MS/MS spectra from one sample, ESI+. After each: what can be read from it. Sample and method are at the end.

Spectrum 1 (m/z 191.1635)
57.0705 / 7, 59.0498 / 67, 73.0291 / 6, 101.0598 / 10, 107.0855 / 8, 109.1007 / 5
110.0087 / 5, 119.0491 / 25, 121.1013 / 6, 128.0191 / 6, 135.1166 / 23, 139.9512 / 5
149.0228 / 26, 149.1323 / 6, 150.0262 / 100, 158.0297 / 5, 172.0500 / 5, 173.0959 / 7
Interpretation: Tentative composition C10H23O3+. Some main peaks are unassigned, so the spectrum may be mixed. RT = 548 s

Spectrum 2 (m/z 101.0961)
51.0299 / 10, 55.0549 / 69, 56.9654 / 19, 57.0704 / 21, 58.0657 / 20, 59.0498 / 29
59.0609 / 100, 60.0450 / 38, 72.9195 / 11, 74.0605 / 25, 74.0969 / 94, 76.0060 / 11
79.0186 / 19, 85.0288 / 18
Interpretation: Tentative composition C6H13O+. Some main peaks are unassigned, so the spectrum may be mixed. RT = 545 s

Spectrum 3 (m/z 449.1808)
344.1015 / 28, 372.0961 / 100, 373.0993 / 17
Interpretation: Tentative composition C27H26N2NaO3+. This ion alone may not settle the call. RT = 536 s

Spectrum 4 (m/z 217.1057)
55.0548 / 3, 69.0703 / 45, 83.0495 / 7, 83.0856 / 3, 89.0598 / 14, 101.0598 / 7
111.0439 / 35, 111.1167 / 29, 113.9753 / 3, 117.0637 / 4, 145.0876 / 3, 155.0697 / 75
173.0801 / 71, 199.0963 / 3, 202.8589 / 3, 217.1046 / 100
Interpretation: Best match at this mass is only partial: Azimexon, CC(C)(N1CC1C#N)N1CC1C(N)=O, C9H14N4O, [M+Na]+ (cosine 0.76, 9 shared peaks). Candidate ion formulas, none certain: C10H17O5+ 0.74; C9H14N4NaO+ 0.26. The first would be C10H16O5 as [M+H]+. Under C10H17O5+: fragments: 199.0963 C10H15O4+, 173.0801 C8H13O4+, 155.0697 C8H11O3+, 111.1167 C8H15+, 111.0439 C6H7O2+, 101.0598 C5H9O2+, 89.0598 C4H9O2+, 83.0856 C6H11+, 83.0495 C5H7O+, 69.0703 C5H9+, 55.0548 C4H7+. RT = 543 s

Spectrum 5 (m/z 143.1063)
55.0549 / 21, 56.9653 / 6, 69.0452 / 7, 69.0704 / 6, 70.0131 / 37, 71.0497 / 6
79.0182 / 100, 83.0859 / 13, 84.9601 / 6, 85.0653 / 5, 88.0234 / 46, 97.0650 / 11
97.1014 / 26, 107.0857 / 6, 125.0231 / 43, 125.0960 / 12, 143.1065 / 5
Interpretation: Ion C8H15O2+, likely [M+H]+ of C8H14O2; structure open. Some main peaks are unassigned, so the spectrum may be mixed. RT = 547 s

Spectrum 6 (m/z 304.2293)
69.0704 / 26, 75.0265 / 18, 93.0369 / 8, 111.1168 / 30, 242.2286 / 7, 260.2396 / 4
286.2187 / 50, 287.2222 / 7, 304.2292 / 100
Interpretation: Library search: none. Candidate ion formulas, none certain: C16H34NO2S+ 0.58. The first would be C16H33NO2S as [M+H]+. Under C16H34NO2S+: assigned ions: 286.2187 C16H32NOS+, 260.2396 C15H34NS+, 111.1168 C8H15+, 93.0369 C3H9OS+, 75.0265 C3H7S+, 69.0704 C5H9+. Neutral losses: H2O to 286.2187. RT = 537 s

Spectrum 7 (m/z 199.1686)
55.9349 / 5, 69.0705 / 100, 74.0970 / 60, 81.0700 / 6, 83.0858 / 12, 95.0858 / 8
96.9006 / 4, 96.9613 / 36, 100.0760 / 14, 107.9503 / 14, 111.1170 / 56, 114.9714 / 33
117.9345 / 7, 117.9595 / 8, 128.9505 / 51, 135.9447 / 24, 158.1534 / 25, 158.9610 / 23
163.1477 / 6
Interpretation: Ion C12H23O2+, likely [M+H]+ of C12H22O2; structure open. Some main peaks are unassigned, so the spectrum may be mixed. RT = 546 s

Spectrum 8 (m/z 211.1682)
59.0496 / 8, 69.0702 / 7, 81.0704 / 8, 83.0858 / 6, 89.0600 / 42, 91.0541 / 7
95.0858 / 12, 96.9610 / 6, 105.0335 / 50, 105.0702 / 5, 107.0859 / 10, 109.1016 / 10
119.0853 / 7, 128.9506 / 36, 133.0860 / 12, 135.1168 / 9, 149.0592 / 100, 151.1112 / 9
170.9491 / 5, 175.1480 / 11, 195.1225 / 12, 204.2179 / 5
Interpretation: Ion C13H23O2+, likely [M+H]+ of C13H22O2; structure open. Some main peaks are unassigned, so the spectrum may be mixed. RT = 542 s

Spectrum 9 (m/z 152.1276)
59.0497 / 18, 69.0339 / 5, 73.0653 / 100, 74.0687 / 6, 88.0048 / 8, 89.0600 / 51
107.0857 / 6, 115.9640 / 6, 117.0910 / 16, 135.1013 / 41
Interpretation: [M+NH4]+ of C6H14O3, probably 2-(2-Ethoxyethoxy)ethanol, CCOCCOCCO. RT = 547 s.
Ranked candidates for C6H14O3 [M+NH4]+: 2-(2-Ethoxyethoxy)ethanol, CCOCCOCCO: 0.78 | other: 0.22
Peak assignments: 59.0497 C3H7O+ loss of C3H11NO2 | 69.0339 C4H5O+ loss of C2H13NO2 | 73.0653 C4H9O+ from *CCOCC | 89.0600 C4H9O2+ loss of C2H9NO | 117.0910 C6H13O2+ loss of H2O + NH3 | 135.1013 C6H15O3+ loss of NH3

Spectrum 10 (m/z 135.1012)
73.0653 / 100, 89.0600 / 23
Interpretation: [M+H]+ of C6H14O3, probably 2-(2-Ethoxyethoxy)ethanol, CCOCCOCCO. RT = 538 s.
Ranked candidates for C6H14O3 [M+H]+: 2-(2-Ethoxyethoxy)ethanol, CCOCCOCCO: 0.80 | other: 0.20
Peak assignments: 73.0653 C4H9O+ from *CCOCC | 89.0600 C4H9O2+ loss of C2H6O

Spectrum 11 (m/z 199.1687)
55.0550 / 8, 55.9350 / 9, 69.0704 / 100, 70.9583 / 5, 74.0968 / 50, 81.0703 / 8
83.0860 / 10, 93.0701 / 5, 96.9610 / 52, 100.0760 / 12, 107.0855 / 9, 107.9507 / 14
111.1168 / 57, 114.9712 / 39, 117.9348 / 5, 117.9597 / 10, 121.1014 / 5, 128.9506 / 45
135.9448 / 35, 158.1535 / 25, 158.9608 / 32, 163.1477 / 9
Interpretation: The ion is C12H23O2+. This scan alone may not settle the call. Some main peaks are unassigned, so the spectrum may be mixed. RT = 535 s

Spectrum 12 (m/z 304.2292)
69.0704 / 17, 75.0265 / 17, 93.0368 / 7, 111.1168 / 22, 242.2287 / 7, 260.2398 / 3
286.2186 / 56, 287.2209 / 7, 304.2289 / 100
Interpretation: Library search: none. Candidate ion formulas, none certain: C16H34NO2S+ 0.54. The first would be C16H33NO2S as [M+H]+. Under C16H34NO2S+: fragment formulas: 286.2186 C16H32NOS+, 260.2398 C15H34NS+, 111.1168 C8H15+, 93.0368 C3H9OS+, 75.0265 C3H7S+, 69.0704 C5H9+. Neutral losses: H2O to 286.2186. RT = 548 s

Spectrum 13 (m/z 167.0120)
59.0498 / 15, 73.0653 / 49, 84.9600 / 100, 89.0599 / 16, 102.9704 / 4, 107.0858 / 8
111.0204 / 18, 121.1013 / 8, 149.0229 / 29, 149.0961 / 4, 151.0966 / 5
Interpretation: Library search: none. Formula: undetermined. Fragments with one fitting formula: 59.0498 C3H7O+. RT = 543 s

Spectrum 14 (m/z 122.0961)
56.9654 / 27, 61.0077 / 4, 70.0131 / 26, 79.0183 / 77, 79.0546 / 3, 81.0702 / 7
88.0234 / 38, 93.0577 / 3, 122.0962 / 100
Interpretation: The ion is C8H12N+. This scan alone may not settle the call. Some main peaks are unassigned, so the spectrum may be mixed. RT = 544 s

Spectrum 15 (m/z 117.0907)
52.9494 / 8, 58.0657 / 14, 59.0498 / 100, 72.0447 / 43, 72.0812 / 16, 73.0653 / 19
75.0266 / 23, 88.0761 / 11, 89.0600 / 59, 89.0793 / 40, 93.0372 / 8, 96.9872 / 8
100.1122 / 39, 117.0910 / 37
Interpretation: Tentative composition C6H13O2+. May be an in-source fragment. RT = 545 s

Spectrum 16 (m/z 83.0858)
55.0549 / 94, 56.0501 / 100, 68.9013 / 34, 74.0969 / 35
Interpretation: The ion is C6H11+. May be an in-source fragment. RT = 537 s

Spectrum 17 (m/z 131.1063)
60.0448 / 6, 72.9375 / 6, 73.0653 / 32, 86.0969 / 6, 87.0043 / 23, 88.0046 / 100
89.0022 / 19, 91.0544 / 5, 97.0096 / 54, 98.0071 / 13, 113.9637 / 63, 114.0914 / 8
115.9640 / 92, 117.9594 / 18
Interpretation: Ion C7H15O2+, likely [M+H]+ of C7H14O2; structure open. Some main peaks are unassigned, so the spectrum may be mixed. RT = 538 s

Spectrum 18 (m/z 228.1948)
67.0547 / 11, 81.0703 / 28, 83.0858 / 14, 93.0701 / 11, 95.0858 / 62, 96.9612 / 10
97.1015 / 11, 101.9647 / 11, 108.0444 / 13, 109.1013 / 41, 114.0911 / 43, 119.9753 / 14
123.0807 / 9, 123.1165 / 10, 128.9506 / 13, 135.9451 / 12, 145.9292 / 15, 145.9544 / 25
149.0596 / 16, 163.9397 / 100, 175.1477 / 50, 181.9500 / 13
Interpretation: The ion is C13H26NO2+. RT = 534 s.
Peak assignments: 67.0547 C5H7+ | 81.0703 C6H9+ | 83.0858 C6H11+ | 93.0701 C7H9+ | 95.0858 C7H11+ | 97.1015 C7H13+ | 109.1013 C8H13+ | 123.0807 C8H11O+ | 123.1165 C9H15+ | 175.1477 C13H19+ loss of 2 H2O + NH3

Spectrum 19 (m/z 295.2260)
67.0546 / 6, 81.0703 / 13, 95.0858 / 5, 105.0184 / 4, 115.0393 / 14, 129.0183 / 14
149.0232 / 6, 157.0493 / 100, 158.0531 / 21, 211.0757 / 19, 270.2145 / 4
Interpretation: The ion is C18H31O3+. This scan alone may not settle the call. Some main peaks are unassigned, so the spectrum may be mixed. RT = 546 s

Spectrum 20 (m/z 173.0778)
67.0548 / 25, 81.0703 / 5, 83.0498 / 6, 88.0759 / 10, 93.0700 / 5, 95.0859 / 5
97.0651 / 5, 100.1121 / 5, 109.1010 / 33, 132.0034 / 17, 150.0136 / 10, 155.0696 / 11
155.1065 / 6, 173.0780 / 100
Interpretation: Tentative composition C6H14NaO4+. RT = 545 s

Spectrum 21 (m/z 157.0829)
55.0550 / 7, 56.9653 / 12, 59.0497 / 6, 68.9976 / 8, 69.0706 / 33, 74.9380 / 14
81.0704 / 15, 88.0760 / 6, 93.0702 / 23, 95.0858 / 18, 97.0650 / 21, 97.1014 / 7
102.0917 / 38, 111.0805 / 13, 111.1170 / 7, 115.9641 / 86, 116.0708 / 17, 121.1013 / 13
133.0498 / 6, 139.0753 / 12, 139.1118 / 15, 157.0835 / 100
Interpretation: The ion is C6H14NaO3+. This ion alone may not settle the call. Some main peaks are unassigned, so the spectrum may be mixed. RT = 539 s

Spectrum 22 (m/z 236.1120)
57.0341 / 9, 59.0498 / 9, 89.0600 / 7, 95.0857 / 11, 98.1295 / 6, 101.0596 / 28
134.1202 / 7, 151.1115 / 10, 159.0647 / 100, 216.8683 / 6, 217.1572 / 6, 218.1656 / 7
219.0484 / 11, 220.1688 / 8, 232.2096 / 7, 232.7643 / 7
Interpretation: Ion C9H18NO6+, likely [M+NH4]+ of C9H14O6; structure open. This scan alone may not settle the call. RT = 537 s.
Ranked candidates for C9H14O6 [M+NH4]+: 1,1-diacetyloxypropan-2-yl acetate, CC(=O)OC(C)C(OC(C)=O)OC(C)=O: 0.21 | triacetin, CC(=O)OCC(COC(C)=O)OC(C)=O: 0.20 | other: 0.59
Peak assignments: 57.0341 C3H5O+ | 59.0498 C3H7O+ | 89.0600 C4H9O2+ | 95.0857 C7H11+ | 101.0596 C5H9O2+ | 159.0647 C7H11O4+ loss of C2H7NO2

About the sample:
Organisms in the study include: Bacteria, Fungi
Mass spectrometer: Q Exactive Plus
Study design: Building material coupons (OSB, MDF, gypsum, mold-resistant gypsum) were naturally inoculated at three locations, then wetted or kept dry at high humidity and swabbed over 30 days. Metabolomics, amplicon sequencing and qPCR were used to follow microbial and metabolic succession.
Material: building material coupon swab
Setting: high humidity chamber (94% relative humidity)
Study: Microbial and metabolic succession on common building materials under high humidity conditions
Keywords: metabolomics, built environment
